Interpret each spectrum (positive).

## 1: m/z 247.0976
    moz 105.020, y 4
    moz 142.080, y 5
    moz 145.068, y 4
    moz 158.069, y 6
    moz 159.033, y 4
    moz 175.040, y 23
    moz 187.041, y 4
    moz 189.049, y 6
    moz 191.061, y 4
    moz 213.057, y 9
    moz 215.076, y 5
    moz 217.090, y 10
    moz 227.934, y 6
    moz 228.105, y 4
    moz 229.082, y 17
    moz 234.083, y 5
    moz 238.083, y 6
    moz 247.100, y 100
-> Best ion formula, uncertain: C14H15O4+. Retention time: 3.3 min.

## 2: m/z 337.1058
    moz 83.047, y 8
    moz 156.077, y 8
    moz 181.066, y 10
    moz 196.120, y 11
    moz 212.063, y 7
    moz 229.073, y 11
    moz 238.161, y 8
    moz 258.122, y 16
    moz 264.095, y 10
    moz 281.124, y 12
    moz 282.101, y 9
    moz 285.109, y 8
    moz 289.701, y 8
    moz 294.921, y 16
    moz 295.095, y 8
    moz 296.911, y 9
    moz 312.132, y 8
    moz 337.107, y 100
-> Best ion formula, uncertain: C20H17O5+. A better scan would help confirm this. Retention time: 3.3 min.

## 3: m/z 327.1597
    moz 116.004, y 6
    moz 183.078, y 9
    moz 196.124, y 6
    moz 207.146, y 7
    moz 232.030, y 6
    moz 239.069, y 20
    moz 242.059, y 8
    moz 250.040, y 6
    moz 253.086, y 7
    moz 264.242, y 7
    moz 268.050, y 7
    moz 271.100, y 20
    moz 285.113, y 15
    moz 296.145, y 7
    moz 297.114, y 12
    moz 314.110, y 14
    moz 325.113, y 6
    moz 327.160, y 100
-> Best ion formula, uncertain: C20H23O4+. Retention time: 3.3 min.

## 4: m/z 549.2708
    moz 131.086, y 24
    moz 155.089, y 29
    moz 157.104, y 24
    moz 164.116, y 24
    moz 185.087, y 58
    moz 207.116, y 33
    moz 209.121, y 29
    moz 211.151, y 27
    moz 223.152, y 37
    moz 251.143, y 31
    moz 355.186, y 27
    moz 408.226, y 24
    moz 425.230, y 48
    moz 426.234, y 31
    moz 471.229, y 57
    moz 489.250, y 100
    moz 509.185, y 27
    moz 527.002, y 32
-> Neutral losses: C2H4O2 to 489.250, C6H6 to 471.229. Formula: undetermined. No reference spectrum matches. Retention time: 3.4 min.

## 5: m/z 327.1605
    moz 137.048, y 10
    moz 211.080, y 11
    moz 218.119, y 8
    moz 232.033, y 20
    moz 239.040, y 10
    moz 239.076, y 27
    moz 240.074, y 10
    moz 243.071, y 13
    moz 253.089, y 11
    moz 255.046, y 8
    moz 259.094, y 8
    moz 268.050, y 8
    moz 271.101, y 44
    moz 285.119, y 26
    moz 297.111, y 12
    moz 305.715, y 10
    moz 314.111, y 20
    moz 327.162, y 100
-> Ion formula C20H23O4+; adduct and structure open. A better scan would help confirm this. Some main peaks are unassigned, so the spectrum may be mixed. Retention time: 3.4 min.

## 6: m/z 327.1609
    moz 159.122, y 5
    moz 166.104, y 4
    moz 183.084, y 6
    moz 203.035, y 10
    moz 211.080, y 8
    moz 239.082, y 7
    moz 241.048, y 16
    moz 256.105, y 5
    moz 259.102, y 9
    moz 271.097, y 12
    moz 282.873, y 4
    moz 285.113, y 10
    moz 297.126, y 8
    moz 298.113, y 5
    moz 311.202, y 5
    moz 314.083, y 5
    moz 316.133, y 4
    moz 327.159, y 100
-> Best ion formula, uncertain: C20H23O4+. A better scan would help confirm this. Retention time: 3.4 min.

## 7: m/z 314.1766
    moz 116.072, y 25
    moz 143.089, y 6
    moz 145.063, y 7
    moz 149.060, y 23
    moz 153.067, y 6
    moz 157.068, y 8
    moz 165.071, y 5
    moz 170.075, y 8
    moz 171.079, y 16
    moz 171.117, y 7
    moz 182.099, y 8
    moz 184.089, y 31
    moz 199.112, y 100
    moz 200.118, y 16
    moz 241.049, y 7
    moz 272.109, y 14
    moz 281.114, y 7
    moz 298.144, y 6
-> Best ion formula, uncertain: C19H24NO3+. Confidence 0.69. Retention time: 3.4 min.
Peak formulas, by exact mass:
- 298.144: C18H20NO3+ (loss of CH4)
- 199.112: C14H15O+
- 171.117: C13H15+
- 165.071: C13H9+
- 149.060: C9H9O2+
- 116.072: C5H10NO2+

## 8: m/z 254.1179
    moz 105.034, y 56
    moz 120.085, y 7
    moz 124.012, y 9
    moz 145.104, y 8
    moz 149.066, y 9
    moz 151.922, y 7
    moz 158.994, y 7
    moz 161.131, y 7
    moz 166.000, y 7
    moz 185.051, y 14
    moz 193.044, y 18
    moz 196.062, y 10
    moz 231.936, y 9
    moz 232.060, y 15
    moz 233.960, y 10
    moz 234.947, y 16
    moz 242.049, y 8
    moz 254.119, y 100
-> Best ion formula, uncertain: C16H16NO2+. A better scan would help confirm this. Retention time: 3.4 min.

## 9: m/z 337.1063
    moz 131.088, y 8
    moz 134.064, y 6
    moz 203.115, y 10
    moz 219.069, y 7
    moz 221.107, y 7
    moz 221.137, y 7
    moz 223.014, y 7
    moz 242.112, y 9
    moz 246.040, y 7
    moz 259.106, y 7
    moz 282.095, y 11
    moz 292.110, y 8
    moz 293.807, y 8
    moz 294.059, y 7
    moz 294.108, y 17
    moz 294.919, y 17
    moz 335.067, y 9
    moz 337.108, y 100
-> Best ion formula, uncertain: C20H17O5+. A better scan would help confirm this. Retention time: 3.4 min.

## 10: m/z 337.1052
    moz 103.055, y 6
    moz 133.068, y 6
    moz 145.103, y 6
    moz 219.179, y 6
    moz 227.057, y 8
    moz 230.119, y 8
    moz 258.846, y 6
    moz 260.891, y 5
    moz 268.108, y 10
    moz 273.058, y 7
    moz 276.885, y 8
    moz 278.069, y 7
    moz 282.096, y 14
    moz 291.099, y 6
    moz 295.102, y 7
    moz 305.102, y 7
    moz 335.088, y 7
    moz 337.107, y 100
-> Best ion formula, uncertain: C20H17O5+. A better scan would help confirm this. Retention time: 3.4 min.

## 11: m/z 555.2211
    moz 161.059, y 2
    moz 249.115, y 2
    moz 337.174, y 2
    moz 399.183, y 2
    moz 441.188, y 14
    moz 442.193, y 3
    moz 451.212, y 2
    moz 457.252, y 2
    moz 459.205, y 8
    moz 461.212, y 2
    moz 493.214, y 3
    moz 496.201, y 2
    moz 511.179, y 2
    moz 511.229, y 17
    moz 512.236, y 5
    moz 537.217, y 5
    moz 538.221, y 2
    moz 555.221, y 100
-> Best ion formula, uncertain: C28H36NaO10+. A better scan would help confirm this. Confidence 0.72. Retention time: 3.5 min.
Peak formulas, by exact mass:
- 555.221: C28H36NaO10+ (precursor)
- 511.229: C27H36NaO8+ (loss of CO2)
- 441.188: C23H30NaO7+
- 399.183: C23H27O6+
- 249.115: C14H17O4+
- 161.059: C8H10NaO2+

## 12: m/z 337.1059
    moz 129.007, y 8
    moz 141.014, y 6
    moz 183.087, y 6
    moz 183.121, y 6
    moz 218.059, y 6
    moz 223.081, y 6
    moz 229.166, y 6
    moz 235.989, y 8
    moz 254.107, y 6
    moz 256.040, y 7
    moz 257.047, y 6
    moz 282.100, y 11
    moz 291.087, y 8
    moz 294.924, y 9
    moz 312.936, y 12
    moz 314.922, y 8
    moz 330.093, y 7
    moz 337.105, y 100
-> Best ion formula, uncertain: C20H17O5+. A better scan would help confirm this. Retention time: 3.5 min.

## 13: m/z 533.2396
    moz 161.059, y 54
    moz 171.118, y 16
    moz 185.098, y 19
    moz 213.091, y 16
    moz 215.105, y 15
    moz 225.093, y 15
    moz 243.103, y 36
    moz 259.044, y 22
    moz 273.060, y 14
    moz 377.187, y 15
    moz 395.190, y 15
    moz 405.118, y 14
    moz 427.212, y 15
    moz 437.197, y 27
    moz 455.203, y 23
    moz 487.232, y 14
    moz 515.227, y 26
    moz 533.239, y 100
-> Best ion formula, uncertain: C28H37O10+. Confidence 0.58. Retention time: 3.5 min.
Peak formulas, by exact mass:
- 533.239: C28H37O10+ (precursor)
- 515.227: C28H35O9+ (loss of H2O)
- 487.232: C27H35O8+ (loss of CH2O2)
- 437.197: C26H29O6+ (loss of C2H8O4)
- 427.212: C25H31O6+
- 405.118: C20H21O9+
- 273.060: C11H13O8+
- 259.044: C10H11O8+
- 243.103: C15H15O3+
- 225.093: C15H13O2+
- 213.091: C14H13O2+
- 185.098: C13H13O+
- 171.118: C13H15+
- 161.059: C10H9O2+
Structure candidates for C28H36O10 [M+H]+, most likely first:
- Nomilinic acid, CC(=O)OC(CC(=O)O)C1(C)C(C(C)(C)O)CC(=O)C2(C)C1CCC1(C)C(c3ccoc3)OC(=O)C3OC312, p=0.29
- not listed, p=0.71

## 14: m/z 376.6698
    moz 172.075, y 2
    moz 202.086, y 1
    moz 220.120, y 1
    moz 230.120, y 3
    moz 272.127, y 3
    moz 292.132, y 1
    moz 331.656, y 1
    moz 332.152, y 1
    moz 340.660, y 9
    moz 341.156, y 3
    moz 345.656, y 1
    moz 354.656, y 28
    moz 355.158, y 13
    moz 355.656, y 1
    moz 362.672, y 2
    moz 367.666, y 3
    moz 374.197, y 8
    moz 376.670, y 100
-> Likely inorganic or metal-containing ion. A better scan would help confirm this. Confidence 0.60. Retention time: 3.6 min.

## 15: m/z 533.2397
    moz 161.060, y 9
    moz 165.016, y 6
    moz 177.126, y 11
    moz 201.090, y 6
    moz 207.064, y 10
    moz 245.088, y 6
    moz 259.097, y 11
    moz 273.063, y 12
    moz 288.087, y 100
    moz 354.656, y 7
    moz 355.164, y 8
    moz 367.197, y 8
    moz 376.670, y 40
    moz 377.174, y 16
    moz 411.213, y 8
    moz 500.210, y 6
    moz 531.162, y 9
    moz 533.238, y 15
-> Best ion formula, uncertain: C28H37O10+. A better scan would help confirm this. Confidence 0.79. Retention time: 3.6 min.
Peak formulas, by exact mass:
- 533.238: C28H37O10+ (precursor)
- 367.197: C16H31O9+
- 355.164: C14H27O10+
- 273.063: C11H13O8+
- 259.097: C15H15O4+
- 245.088: C7H17O9+
- 207.064: C11H11O4+
- 161.060: C10H9O2+
Structure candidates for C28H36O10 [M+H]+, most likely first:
- Nomilinic acid, CC(=O)OC(CC(=O)O)C1(C)C(C(C)(C)O)CC(=O)C2(C)C1CCC1(C)C(c3ccoc3)OC(=O)C3OC312, p=0.31
- CC(=O)OC1CC(=O)OC(C)(C)C2CC(=O)C3(C)C(CCC(C)(C(O)c4ccoc4)C34OC4C(=O)O)C12C, p=0.03
- not listed, p=0.66

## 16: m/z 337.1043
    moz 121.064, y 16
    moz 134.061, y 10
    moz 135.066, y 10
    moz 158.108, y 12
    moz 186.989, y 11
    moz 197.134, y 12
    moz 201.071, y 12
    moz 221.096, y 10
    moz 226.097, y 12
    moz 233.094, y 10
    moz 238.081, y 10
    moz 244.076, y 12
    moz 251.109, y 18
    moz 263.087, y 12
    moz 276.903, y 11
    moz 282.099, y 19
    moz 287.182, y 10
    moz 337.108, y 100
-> Best ion formula, uncertain: C20H17O5+. A better scan would help confirm this. Retention time: 3.7 min.

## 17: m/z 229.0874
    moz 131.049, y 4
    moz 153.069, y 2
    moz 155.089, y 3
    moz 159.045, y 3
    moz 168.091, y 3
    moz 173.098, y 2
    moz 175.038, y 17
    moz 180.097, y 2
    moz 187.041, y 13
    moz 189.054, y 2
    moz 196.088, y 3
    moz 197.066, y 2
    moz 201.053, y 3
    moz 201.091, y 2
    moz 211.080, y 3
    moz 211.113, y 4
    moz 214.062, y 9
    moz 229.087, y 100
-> Best ion formula, uncertain: C14H13O3+. Confidence 0.87. Retention time: 3.8 min.
Peak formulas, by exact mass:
- 229.087: C14H13O3+ (precursor)
- 201.091: C13H13O2+ (loss of CO)
- 189.054: C11H9O3+ (loss of C3H4)
- 187.041: C11H7O3+ (loss of C3H6)
- 175.038: C10H7O3+ (loss of C4H6)
- 173.098: C12H13O+ (loss of C2O2)
- 159.045: C10H7O2+ (loss of C4H6O)
- 153.069: C12H9+ (loss of C2H4O3)
- 131.049: C9H7O+ (loss of C5H6O2)

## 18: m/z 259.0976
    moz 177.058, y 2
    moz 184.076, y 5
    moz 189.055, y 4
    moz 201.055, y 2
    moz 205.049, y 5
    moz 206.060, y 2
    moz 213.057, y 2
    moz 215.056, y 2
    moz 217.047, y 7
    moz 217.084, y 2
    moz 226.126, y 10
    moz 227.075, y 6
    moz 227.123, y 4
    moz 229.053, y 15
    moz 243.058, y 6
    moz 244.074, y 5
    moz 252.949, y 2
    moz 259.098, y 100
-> Neutral losses: C2H6O to 213.057. Formula: undetermined. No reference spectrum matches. Retention time: 3.8 min.

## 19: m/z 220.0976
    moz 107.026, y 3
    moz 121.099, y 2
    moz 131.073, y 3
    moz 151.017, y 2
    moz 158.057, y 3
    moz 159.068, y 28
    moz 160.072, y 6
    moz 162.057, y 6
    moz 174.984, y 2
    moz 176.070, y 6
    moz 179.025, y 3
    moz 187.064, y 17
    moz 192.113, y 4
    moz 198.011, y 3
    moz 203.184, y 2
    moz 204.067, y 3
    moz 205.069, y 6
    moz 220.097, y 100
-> Ion formula C12H14NO3+; adduct and structure open. A better scan would help confirm this. Confidence 0.95. Retention time: 3.9 min.
Peak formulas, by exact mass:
- 220.097: C12H14NO3+ (precursor)
- 204.067: C11H10NO3+ (loss of CH4)
- 176.070: C10H10NO2+ (loss of C2H4O)

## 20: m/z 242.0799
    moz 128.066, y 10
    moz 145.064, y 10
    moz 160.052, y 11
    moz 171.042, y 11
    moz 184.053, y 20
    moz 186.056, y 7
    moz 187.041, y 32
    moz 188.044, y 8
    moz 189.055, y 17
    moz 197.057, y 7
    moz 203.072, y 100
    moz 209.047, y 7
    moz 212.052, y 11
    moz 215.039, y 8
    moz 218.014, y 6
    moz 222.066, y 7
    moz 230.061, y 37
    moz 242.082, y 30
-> Best ion formula, uncertain: C12H13NNaO3+. A better scan would help confirm this. Confidence 0.75. Retention time: 3.9 min.
Peak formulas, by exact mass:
- 242.082: C12H13NNaO3+ (precursor)
- 203.072: C12H11O3+ (loss of H2NNa)
- 197.057: C11H10NaO2+ (loss of CH3NO)
- 189.055: C11H9O3+ (loss of CH4NNa)
- 187.041: C11H7O3+ (loss of CH6NNa)
- 186.056: C11H8NO2+ (loss of CH5NaO)
- 171.042: C9H8NaO2+ (loss of C3H5NO)

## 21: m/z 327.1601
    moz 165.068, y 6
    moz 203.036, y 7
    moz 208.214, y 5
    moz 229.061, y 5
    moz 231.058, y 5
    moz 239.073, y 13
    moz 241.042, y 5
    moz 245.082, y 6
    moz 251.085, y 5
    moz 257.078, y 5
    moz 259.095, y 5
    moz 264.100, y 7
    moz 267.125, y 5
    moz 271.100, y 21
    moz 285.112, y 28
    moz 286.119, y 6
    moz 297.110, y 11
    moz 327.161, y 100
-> Ion C20H23O4+, likely [M+H]+ of C20H22O4; structure open. Retention time: 3.9 min.

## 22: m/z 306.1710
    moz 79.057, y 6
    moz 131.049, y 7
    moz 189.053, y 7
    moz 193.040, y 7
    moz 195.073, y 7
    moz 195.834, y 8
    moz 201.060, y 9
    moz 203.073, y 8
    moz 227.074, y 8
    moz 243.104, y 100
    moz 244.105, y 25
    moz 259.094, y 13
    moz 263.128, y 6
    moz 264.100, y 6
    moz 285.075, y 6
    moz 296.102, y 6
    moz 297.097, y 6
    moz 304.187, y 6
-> Ion formula C17H24NO4+; adduct and structure open. A better scan would help confirm this. Confidence 0.95. Retention time: 3.9 min.
Peak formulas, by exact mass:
- 263.128: C15H19O4+ (loss of C2H5N)
- 243.104: C15H15O3+ (loss of C2H9NO)
- 203.073: C12H11O3+
- 131.049: C9H7O+

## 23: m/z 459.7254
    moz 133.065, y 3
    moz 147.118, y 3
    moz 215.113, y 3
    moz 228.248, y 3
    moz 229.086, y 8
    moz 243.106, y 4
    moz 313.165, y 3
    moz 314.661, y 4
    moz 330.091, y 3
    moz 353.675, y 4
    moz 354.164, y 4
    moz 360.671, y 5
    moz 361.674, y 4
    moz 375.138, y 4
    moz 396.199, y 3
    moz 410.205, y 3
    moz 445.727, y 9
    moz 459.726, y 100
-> Fragments with one fitting formula: 147.118 C11H15+. Formula: undetermined. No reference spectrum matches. Retention time: 3.9 min.

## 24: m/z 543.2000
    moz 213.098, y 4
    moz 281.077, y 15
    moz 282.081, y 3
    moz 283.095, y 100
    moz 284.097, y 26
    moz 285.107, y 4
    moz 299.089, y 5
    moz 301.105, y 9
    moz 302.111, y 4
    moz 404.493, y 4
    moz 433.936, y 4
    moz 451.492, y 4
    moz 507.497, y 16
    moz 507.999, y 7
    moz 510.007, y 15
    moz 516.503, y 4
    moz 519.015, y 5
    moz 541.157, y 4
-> Ion formula C30H32NaO8+; adduct and structure open. A better scan would help confirm this. Confidence 0.92. Retention time: 3.9 min.
Peak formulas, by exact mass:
- 301.105: C15H18NaO5+
- 299.089: C15H16NaO5+
- 283.095: C15H16NaO4+
- 213.098: C7H17O7+

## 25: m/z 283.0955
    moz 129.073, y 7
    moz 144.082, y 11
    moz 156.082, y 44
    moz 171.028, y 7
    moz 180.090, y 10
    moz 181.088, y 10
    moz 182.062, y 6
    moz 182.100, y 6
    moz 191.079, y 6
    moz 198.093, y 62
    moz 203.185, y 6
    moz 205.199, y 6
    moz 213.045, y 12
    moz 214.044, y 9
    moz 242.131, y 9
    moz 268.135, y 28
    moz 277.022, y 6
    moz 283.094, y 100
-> Best ion formula, uncertain: C15H16NaO4+. This ion alone may not settle the call. Some main peaks are unassigned, so the spectrum may be mixed. Retention time: 3.9 min.

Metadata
Sample origin: Citrus sinensis
Instrument: maXis 4G
Preparation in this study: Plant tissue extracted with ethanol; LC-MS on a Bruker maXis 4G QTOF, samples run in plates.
Sample: genotype: rootstock: Swingle; hlb disease rating: 1; strain: Hamlin; material: Roots
Title: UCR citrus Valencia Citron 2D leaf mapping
